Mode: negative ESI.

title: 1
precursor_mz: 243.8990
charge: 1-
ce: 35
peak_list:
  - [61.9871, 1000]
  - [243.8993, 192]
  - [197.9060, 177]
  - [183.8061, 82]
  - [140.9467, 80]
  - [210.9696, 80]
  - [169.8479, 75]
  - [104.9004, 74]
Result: Likely inorganic or metal-containing ion. Eluted at 0.1 min.

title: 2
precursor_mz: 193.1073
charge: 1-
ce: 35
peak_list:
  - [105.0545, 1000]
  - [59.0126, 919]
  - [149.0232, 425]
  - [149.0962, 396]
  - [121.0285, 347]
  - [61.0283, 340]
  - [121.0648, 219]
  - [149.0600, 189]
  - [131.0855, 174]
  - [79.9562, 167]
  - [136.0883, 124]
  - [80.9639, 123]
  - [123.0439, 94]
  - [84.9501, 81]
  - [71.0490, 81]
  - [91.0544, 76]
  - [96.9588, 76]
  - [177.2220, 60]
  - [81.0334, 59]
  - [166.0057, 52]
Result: Best ion formula, uncertain: C8H17O5-. Another ion of the same compound would help confirm this. Eluted at 2.2 min.

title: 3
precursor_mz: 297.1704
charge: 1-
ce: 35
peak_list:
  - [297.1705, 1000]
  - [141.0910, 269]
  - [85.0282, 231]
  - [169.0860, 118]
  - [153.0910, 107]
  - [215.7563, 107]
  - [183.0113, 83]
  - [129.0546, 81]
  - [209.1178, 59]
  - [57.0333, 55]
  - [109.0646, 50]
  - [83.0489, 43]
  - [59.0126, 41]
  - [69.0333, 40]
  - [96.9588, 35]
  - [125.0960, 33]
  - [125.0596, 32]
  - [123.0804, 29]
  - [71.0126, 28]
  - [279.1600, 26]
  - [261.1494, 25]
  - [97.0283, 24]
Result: Ion formula C16H25O5-; adduct and structure open. Another ion of the same compound would help confirm this. Eluted at 2.2 min.

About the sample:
Instrument: Q Exactive
Preparation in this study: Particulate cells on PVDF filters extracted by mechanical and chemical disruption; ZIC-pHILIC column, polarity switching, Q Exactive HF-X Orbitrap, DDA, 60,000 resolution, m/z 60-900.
Run details: method: HILIC negative mode DDA; run type: pooled QC; chromatography: HILIC; SeQuant ZIC- pHILIC (150 x 2.1mm,5um); material: Marine particulate matter
Study: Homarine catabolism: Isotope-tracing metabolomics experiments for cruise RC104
